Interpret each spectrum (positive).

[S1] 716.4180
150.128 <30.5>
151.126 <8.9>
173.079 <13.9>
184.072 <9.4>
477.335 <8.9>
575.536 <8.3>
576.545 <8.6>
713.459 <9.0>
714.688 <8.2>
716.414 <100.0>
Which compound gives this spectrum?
Fragments with one fitting formula: 150.128 C10H16N+. No formula scored well. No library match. RT 13.8 min.

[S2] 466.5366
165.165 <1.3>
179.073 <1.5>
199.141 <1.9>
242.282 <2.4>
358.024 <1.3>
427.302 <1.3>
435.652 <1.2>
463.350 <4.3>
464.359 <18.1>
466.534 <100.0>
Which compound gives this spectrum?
Ion formula probably C32H68N+. This scan alone may not settle the call. RT 13.8 min.

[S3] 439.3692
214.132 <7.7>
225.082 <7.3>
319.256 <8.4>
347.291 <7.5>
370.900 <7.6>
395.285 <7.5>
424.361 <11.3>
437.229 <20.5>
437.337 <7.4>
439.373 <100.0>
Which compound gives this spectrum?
No formula scored well. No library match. RT 13.8 min.

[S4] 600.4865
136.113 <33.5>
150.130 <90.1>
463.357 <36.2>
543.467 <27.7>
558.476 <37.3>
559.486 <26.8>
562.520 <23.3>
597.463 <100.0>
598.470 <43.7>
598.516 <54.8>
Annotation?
Mass differences fit C2H2O to 558.476. Fragments with one fitting formula: 136.113 C9H14N+. No formula scored well. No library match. RT 13.9 min.

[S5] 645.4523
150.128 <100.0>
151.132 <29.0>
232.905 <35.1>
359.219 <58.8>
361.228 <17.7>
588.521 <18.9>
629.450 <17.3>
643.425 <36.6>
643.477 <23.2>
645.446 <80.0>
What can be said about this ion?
Fragments with one fitting formula: 150.128 C10H16N+. Formula candidates: C37H61N2O7+ (66% of fragment height). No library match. RT 13.9 min.

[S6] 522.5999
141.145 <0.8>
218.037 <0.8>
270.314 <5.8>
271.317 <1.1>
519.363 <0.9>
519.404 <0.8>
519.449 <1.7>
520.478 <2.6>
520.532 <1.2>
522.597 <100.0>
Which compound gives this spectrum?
Ion formula probably C36H76N+. RT 14.0 min.

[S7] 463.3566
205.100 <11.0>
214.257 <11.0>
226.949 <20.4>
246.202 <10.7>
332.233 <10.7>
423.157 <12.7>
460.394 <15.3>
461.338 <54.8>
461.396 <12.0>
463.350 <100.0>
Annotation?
No formula scored well. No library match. RT 14.1 min.

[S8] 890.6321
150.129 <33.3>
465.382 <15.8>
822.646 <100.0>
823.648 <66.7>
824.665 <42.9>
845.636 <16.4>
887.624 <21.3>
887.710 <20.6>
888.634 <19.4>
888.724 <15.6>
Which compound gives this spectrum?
Fragments with one fitting formula: 150.129 C10H16N+. No formula scored well. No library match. RT 14.1 min.

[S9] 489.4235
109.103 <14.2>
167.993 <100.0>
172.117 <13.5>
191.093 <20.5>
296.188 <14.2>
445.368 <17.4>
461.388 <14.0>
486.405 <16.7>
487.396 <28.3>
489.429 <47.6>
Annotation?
Mass differences fit C2H4 to 461.388. No formula scored well. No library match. RT 14.1 min.

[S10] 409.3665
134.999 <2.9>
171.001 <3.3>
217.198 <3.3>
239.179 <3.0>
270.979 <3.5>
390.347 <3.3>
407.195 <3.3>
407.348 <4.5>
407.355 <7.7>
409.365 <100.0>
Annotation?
No formula scored well. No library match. RT 14.2 min.

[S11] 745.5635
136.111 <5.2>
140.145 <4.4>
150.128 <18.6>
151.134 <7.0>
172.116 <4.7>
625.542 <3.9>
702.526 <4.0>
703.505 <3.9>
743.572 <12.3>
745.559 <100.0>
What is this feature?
Fragments with one fitting formula: 150.128 C10H16N+, 140.145 C9H18N+. No formula scored well. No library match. RT 14.4 min.

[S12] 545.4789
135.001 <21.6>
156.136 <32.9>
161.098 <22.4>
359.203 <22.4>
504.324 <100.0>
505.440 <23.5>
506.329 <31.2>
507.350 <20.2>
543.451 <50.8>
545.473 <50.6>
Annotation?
No formula scored well. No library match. RT 14.4 min.

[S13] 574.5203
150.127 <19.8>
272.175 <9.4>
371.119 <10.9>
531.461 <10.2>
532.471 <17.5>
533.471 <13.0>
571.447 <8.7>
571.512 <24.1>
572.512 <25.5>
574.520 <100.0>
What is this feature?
Mass differences fit C3H6 to 532.471. No formula scored well. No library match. RT 14.4 min.

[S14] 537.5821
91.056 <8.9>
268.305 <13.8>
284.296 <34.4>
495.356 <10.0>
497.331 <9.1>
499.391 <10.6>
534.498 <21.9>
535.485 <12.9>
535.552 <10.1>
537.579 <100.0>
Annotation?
No formula scored well. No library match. RT 14.5 min.

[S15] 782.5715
146.982 <21.9>
150.127 <54.3> <C10H16N+>
184.073 <100.0>
217.102 <15.5> <C17H13+>
499.909 <14.5>
738.400 <17.4>
764.531 <13.9>
779.566 <23.8>
780.559 <13.9>
782.570 <75.0> <C44H81NO8P+ precursor>
Identity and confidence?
Probably PC 36:4, C44H80NO8P, as [M+H]+. Estimated probability 0.74. RT 14.5 min.

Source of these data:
Sample origin: Streptococcus infantis
Acquired on: maXis
Preparation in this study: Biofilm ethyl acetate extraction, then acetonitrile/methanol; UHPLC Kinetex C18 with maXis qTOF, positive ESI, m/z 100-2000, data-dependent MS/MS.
Material: biofilm extract
Dataset: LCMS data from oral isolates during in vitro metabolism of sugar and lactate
Keywords: oral bacteria
MassIVE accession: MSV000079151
